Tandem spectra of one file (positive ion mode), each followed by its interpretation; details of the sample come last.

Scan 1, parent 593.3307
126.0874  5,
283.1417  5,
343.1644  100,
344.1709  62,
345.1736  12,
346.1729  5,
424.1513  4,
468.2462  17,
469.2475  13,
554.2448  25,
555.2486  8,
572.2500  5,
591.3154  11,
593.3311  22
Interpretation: Likely formula C33H44N4O6 ([M+H]+, ion C33H45N4O6+). Retention 314 s.
Structure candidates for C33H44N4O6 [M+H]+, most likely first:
  CCC1=C(C)C(=O)NC1CC1=NC(=Cc2[nH]c(CC3NC(=O)C(CC)C3C)c(C)c2CCC(=O)O)C(CCC(=O)O)=C1C (in silico) 12%
  CCC=C(C)C(Cc1[nH]c(C=C2N=C(CC3NC(=O)C(C)=C3CC)C(C)=C2CCC(=O)O)c(CCC(=O)O)c1C)NC=O 4%
  other 84%
Peak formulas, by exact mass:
  283.1417 = C17H19N2O2+
  343.1644 = C19H23N2O4+
  344.1709 = C19H24N2O4+•
  424.1513 = C22H22N3O6+
  468.2462 = C26H34N3O5+
  469.2475 = C30H33N2O3+
  593.3311 = C33H45N4O6+ (precursor)

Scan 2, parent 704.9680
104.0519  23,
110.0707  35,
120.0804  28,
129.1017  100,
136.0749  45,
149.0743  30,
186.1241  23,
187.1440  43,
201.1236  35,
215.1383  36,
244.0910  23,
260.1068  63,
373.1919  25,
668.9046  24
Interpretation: Fragments with one fitting formula: 120.0804 C8H10N+. Retention 318 s.

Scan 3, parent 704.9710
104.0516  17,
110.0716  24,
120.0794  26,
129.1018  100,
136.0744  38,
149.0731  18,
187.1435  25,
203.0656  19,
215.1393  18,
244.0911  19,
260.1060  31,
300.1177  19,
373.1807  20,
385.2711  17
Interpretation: No confident match or formula. Retention 328 s.

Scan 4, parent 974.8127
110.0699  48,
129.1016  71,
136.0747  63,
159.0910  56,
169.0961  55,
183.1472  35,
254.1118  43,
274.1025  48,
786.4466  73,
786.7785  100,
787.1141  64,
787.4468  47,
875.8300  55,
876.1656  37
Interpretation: Fragments with one fitting formula: 159.0910 C10H11N2+. Retention 381 s.

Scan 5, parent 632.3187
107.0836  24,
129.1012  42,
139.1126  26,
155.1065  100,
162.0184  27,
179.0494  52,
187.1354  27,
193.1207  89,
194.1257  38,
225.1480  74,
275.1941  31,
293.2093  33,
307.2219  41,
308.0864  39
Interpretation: Tentative composition C29H50N3O10S+. This spectrum alone may not be enough to confirm it. Retention 406 s.
Peak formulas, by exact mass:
  129.1012 = C6H13N2O+
  155.1065 = C9H15O2+
  179.0494 = C13H7O+
  187.1354 = C13H17N+•
  193.1207 = C12H17O2+
  225.1480 = C13H21O3+
  275.1941 = C13H27N2O4+
  293.2093 = C18H29O3+
  307.2219 = C14H31N2O5+

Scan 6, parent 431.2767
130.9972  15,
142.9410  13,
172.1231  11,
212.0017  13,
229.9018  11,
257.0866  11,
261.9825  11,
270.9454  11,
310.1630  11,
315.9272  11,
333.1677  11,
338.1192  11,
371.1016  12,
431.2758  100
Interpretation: Tentative composition C24H40NaO5+. This scan alone may not settle the call. Much of the strong signal is not assigned to this ion. Retention 412 s.

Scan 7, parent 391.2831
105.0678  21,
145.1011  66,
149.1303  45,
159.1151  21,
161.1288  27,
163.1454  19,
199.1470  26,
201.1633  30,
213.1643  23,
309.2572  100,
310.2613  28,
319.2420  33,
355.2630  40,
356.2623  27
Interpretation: [M+H]+ of C24H38O4; best candidate, uncertain: 12-Ketolithocholic acid, CC(CCC(=O)O)C1CCC2C3CCC4CC(O)CCC4(C)C3CC(=O)C12C. Retention 448 s.

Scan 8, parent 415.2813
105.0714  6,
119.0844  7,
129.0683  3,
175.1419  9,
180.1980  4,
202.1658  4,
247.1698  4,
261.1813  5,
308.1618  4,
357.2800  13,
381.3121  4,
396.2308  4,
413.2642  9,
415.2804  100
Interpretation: Tentative composition C24H40NaO4+. Retention 477 s.

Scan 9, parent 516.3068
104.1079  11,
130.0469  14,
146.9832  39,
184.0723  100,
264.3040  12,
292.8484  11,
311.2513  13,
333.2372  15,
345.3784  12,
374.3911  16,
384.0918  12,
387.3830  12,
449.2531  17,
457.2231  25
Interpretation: Tentative composition C26H47NO7P+. Retention 484 s.

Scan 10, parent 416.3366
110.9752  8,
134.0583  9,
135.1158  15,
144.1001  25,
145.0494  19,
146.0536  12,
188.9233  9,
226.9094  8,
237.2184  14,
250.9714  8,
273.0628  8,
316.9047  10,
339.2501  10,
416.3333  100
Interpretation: Tentative composition C23H46NO5+. Retention 494 s.

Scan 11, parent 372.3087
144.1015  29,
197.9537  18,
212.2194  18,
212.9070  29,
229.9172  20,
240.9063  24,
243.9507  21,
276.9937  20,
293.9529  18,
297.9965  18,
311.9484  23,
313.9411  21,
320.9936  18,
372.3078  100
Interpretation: Ion formula C21H42NO4+; adduct and structure open. This scan alone may not settle the call. Much of the strong signal is not assigned to this ion. Retention 503 s.

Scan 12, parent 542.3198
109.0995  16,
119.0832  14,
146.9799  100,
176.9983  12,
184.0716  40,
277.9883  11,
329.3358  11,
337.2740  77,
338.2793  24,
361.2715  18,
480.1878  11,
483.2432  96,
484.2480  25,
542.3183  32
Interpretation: Tentative composition C26H50NNaO7P+. Retention 503 s.

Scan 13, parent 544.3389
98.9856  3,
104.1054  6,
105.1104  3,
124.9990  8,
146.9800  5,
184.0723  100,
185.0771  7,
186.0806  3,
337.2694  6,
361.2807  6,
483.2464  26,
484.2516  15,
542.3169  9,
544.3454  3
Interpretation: Tentatively the lipid LPC 20:4 (C28H50NO7P, [M+H]+). Retention 507 s.
Peak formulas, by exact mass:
  104.1054 = C5H14NO+
  124.9990 = C2H6O4P+
  184.0723 = C5H15NO4P+

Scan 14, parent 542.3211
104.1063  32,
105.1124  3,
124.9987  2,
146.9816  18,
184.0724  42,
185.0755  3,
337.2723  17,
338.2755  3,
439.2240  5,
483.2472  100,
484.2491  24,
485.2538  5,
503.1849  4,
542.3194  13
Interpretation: Likely formula C26H50NO7P ([M+Na]+, ion C26H50NNaO7P+). Likely class: Glycerophospholipids. Retention 510 s.
Peak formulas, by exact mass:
  104.1063 = C5H14NO+
  146.9816 = C2H5NaO4P+
  483.2472 = C23H41NaO7P+ loss of C3H9N
  542.3194 = C26H50NNaO7P+ (precursor)

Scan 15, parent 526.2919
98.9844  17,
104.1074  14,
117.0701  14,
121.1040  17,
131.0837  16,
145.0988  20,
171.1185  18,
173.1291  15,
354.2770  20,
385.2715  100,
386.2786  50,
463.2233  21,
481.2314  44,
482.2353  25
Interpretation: Tentative composition C27H45NO7P+. Likely class: Glycerophospholipids. Retention 511 s.
Peak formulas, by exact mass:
  98.9844 = H4O4P+
  104.1074 = C5H14NO+
  117.0701 = C9H9+
  385.2715 = C25H37O3+
  386.2786 = C21H41NO3P+
  463.2233 = C25H36O6P+ loss of C2H9NO
  481.2314 = C25H38O7P+ loss of C2H7N

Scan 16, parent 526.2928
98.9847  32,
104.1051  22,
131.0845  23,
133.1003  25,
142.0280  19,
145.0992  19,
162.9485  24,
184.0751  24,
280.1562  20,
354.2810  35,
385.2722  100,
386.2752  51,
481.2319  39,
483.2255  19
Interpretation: Tentative composition C27H45NO7P+. Likely class: Glycerophospholipids. Retention 513 s.
Peak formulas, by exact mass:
  98.9847 = H4O4P+
  131.0845 = C10H11+
  133.1003 = C10H13+
  184.0751 = C12H10NO+
  385.2722 = C25H37O3+
  481.2319 = C25H38O7P+ loss of C2H7N

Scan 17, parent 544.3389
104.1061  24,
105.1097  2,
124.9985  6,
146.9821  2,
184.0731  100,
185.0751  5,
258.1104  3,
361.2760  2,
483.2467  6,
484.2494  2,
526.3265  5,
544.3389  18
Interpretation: Probably LPC 20:4, C28H50NO7P, as [M+H]+. Retention 514 s.
Peak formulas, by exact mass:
  104.1061 = C5H14NO+
  124.9985 = C2H6O4P+
  184.0731 = C5H15NO4P+
  526.3265 = C28H49NO6P+ loss of H2O
  544.3389 = C28H51NO7P+ (precursor)

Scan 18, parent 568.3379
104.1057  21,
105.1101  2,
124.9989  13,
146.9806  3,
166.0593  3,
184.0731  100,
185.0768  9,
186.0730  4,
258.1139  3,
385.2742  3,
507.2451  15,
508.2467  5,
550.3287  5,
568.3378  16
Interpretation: Probably LPC 22:6, C30H50NO7P, as [M+H]+. Retention 514 s.
Peak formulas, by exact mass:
  104.1057 = C5H14NO+
  124.9989 = C2H6O4P+
  184.0731 = C5H15NO4P+
  550.3287 = C30H49NO6P+ loss of H2O
  568.3378 = C30H51NO7P+ (precursor)

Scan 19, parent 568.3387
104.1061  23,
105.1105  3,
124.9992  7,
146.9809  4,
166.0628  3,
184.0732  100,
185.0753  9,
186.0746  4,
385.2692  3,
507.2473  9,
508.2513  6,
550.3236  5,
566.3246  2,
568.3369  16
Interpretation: Probably LPC 22:6, C30H50NO7P, as [M+H]+. Retention 515 s.
Peak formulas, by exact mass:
  104.1061 = C5H14NO+
  124.9992 = C2H6O4P+
  184.0732 = C5H15NO4P+
  186.0746 = C8H12NO4+
  550.3236 = C30H49NO6P+ loss of H2O
  568.3369 = C30H51NO7P+ (precursor)

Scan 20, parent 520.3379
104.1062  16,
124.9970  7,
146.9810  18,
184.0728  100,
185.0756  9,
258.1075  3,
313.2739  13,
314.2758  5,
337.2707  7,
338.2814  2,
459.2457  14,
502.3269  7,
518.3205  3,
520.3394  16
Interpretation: Tentatively the lipid LPC 18:2 (C26H50NO7P, [M+H]+). Retention 515 s.
Peak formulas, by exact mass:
  104.1062 = C5H14NO+
  184.0728 = C5H15NO4P+
  313.2739 = C19H37O3+
  337.2707 = C21H37O3+
  502.3269 = C26H49NO6P+ loss of H2O
  520.3394 = C26H51NO7P+ (precursor)

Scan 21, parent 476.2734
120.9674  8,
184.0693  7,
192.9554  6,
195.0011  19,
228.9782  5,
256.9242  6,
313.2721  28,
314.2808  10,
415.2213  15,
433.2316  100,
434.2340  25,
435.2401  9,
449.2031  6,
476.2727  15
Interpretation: Tentatively the lipid LPE 16:0 (C21H44NO7P, [M+Na]+). Retention 519 s.
Peak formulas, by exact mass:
  120.9674 = C2H2O4P+
  195.0011 = C3H9NaO6P+
  313.2721 = C19H37O3+
  415.2213 = C19H37NaO6P+ loss of C2H7NO
  433.2316 = C19H39NaO7P+ loss of C2H5N
  476.2727 = C21H44NNaO7P+ (precursor)

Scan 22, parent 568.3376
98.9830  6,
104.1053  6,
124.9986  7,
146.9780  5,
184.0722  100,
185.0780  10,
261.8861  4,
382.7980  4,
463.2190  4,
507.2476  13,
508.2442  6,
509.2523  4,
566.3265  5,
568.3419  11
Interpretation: Probably LPC 22:6, C30H50NO7P, as [M+H]+. Retention 519 s.
Peak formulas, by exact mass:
  98.9830 = H4O4P+
  124.9986 = C2H6O4P+
  184.0722 = C5H15NO4P+
  568.3419 = C30H51NO7P+ (precursor)

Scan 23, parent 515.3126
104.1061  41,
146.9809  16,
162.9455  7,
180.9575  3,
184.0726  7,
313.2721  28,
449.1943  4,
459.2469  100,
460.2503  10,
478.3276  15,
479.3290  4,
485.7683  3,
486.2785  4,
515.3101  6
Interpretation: Mass differences fit C4H8 to 459.2469. Fragments with one fitting formula: 104.1061 C5H14NO+. Retention 523 s.

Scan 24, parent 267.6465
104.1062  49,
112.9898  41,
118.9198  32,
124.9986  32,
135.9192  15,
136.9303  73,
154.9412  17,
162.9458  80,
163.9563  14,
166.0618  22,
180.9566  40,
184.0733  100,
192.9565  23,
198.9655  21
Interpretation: Reads as inorganic or metal-containing ion. This scan alone may not settle the call. Retention 524 s.

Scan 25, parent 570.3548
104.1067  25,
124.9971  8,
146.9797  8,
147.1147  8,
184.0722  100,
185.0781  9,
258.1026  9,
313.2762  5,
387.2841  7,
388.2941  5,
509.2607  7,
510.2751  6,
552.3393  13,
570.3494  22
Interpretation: Likely formula C30H52NO7P ([M+H]+, ion C30H53NO7P+). Likely class: Glycerophospholipids. Retention 525 s.
Peak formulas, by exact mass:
  104.1067 = C5H14NO+
  184.0722 = C5H15NO4P+
  388.2941 = C21H43NO3P+
  552.3393 = C30H51NO6P+ loss of H2O
  570.3494 = C30H53NO7P+ (precursor)

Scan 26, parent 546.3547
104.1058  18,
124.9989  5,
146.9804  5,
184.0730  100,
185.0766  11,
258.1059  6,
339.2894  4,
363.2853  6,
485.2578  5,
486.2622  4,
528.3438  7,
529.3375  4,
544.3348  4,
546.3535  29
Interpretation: Probably LPC 20:3, C28H52NO7P, as [M+H]+. Retention 527 s.
Peak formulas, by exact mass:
  104.1058 = C5H14NO+
  124.9989 = C2H6O4P+
  184.0730 = C5H15NO4P+
  363.2853 = C23H39O3+
  528.3438 = C28H51NO6P+ loss of H2O
  546.3535 = C28H53NO7P+ (precursor)

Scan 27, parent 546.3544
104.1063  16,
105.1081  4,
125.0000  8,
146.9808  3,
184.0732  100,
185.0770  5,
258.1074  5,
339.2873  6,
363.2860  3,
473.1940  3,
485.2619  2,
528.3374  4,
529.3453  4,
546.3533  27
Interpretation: Probably LPC 20:3, C28H52NO7P, as [M+H]+. Retention 528 s.
Peak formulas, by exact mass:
  104.1063 = C5H14NO+
  125.0000 = C2H6O4P+
  184.0732 = C5H15NO4P+
  258.1074 = C8H21NO6P+
  339.2873 = C21H39O3+
  546.3533 = C28H53NO7P+ (precursor)

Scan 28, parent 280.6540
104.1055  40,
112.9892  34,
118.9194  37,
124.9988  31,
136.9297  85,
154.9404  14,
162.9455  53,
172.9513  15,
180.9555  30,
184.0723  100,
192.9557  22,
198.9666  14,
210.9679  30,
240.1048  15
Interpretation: Reads as inorganic or metal-containing ion. Retention 538 s.

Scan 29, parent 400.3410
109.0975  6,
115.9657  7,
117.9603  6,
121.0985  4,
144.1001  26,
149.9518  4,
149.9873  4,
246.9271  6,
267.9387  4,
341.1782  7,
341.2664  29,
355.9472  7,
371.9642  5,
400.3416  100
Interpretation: Ion formula C23H46NO4+; adduct and structure open. Retention 550 s.

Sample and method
Source: Mus musculus
MS platform: maXis
Preparation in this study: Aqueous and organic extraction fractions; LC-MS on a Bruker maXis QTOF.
This injection: extract: aqueous
Title: Mouse dataset
